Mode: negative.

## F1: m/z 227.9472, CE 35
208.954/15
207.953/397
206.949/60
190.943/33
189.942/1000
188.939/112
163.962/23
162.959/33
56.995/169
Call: Likely inorganic or metal-containing ion. Elutes at 1477 s.

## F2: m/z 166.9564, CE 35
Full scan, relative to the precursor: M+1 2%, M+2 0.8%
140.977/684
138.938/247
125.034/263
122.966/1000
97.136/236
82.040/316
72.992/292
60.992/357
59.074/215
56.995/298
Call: Likely inorganic or metal-containing ion. A better scan would help confirm this. Elutes at 1472 s.

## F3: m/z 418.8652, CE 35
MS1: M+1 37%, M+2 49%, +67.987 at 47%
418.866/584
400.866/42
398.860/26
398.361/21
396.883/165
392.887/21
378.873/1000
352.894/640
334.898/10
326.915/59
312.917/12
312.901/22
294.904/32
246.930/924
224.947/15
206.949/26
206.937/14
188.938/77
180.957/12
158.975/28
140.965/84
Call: Likely inorganic or metal-containing ion. Elutes at 1471 s.

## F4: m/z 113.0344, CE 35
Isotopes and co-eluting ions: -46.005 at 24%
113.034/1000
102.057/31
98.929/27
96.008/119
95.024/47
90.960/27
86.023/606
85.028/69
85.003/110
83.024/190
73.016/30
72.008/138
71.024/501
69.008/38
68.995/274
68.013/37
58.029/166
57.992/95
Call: Neutral losses: NH3 to 96.008, HCN to 86.023, CH2O to 83.024, C2H2O to 71.024. No confident formula. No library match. Elutes at 1467 s.

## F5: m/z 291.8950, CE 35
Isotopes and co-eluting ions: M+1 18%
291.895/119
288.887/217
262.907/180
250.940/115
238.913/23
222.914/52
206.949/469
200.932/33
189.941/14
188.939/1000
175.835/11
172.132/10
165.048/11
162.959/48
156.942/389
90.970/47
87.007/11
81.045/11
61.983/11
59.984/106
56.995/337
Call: Likely inorganic or metal-containing ion. Elutes at 1470 s.

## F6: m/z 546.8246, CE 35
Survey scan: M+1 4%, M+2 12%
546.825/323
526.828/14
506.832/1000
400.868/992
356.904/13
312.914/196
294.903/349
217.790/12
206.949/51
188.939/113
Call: Likely inorganic or metal-containing ion. Elutes at 1477 s.

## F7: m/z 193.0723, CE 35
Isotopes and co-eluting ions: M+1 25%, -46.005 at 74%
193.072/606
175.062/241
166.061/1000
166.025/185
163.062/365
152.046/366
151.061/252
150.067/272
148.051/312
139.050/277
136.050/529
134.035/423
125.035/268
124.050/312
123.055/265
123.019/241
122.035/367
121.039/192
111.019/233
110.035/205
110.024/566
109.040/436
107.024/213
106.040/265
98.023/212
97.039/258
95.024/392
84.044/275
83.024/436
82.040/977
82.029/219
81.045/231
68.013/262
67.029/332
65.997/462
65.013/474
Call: Neutral losses: HCN to 166.061, CH2O to 163.062, HNCO to 150.067, CH3NO to 148.051. Low-mass fragments fit 163.062 C6H11O5-, 151.061 C5H11O5-. No confident formula. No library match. Elutes at 1466 s.

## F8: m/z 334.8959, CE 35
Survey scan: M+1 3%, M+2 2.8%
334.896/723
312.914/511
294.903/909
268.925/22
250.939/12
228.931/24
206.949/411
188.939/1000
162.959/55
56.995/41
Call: Likely inorganic or metal-containing ion. Elutes at 1475 s.

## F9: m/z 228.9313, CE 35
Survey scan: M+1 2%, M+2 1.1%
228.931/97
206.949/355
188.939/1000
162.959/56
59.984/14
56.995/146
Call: Likely inorganic or metal-containing ion. Elutes at 1468 s.

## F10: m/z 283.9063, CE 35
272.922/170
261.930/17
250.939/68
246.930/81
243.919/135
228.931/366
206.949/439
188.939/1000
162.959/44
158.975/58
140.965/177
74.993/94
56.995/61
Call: Likely inorganic or metal-containing ion. Elutes at 1474 s.

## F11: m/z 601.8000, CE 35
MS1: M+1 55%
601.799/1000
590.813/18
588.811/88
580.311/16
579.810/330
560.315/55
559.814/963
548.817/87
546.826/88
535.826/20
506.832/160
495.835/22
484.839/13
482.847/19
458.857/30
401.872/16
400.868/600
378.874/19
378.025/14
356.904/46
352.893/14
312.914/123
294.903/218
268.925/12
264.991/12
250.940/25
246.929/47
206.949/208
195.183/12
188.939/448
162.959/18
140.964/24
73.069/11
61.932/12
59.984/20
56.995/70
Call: Likely inorganic or metal-containing ion. Elutes at 1472 s.

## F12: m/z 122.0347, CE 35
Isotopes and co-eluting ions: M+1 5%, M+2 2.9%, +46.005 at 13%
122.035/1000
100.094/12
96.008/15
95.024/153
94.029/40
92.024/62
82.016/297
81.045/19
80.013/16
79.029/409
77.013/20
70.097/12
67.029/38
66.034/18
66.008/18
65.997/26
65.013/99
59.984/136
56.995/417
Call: Neutral losses: HCN to 95.024, CH2O to 92.024, HNCO to 79.029. No confident formula. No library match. Elutes at 1476 s.

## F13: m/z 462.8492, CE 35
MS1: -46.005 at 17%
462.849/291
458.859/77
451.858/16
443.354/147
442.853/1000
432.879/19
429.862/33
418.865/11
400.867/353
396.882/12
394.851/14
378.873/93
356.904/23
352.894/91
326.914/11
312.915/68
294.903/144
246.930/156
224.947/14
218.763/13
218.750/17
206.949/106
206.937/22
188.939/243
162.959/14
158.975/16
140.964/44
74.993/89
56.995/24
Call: Likely inorganic or metal-containing ion. Elutes at 1467 s.

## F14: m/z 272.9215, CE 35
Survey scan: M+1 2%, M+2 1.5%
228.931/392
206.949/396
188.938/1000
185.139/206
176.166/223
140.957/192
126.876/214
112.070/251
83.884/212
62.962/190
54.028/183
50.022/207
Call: Likely inorganic or metal-containing ion. Elutes at 1476 s.

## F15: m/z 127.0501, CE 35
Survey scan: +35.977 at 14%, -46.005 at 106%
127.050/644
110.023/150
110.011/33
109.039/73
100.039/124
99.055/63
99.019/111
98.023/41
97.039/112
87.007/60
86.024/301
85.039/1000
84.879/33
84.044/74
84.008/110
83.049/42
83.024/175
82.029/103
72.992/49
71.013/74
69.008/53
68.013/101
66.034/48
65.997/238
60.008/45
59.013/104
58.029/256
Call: Neutral losses: NH3 to 110.023, HCN to 100.039, CH2O to 97.039, C2H2O to 85.039. No confident formula. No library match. Elutes at 1471 s.

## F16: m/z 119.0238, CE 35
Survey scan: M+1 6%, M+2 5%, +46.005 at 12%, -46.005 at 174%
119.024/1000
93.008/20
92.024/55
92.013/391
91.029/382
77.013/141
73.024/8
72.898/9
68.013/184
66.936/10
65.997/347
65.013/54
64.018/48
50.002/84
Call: Neutral losses: HCN to 92.013, CO to 91.029, C2H2O to 77.013. No confident formula. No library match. Elutes at 1474 s.

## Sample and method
Instrument: Q Exactive
Preparation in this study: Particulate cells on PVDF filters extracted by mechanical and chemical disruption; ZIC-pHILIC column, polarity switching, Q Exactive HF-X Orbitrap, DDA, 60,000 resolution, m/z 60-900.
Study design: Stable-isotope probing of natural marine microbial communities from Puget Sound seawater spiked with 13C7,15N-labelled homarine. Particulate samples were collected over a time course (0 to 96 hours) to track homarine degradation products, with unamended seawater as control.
Run type: pooled QC
Method: HILIC negative mode DDA
Sample: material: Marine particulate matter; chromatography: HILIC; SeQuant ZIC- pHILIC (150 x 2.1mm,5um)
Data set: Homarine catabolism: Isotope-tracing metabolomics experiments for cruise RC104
